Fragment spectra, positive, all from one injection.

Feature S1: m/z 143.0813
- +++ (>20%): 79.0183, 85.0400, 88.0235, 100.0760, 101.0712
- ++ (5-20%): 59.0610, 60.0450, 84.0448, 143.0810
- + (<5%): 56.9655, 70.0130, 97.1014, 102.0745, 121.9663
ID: Fragments with one fitting formula: 101.0712 C4H9N2O+, 100.0760 C5H10NO+, 85.0400 C3H5N2O+, 84.0448 C4H6NO+, 60.0450 C2H6NO+, 59.0610 C2H7N2+. No confident formula. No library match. Observed at 14.7 min.

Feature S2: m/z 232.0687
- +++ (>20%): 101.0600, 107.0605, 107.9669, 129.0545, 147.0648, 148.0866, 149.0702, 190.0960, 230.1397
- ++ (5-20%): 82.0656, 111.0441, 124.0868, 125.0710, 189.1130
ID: Fragments with one fitting formula: 125.0710 C6H9N2O+, 124.0868 C6H10N3+, 111.0441 C6H7O2+, 107.0605 C6H7N2+, 101.0600 C5H9O2+, 82.0656 C5H8N+. No confident formula. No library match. Observed at 14.7 min.

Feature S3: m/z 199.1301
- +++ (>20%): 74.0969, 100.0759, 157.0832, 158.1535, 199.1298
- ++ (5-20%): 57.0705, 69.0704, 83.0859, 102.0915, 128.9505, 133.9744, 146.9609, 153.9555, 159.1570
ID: Fragments with one fitting formula: 57.0705 C4H9+. No confident formula. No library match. Observed at 14.7 min.

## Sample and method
Organism: Nostoc punctiforme
Acquired on: Q Exactive
Preparation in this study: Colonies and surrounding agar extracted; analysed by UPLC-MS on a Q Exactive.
Extract: colony and surrounding agar
Strain: ATCC 29133 (PCC 73102)
Medium: BG11 agar (with nitrogen)
Genotype: wild type
Data set: Nostoc punctiforme ATCC 29133
MassIVE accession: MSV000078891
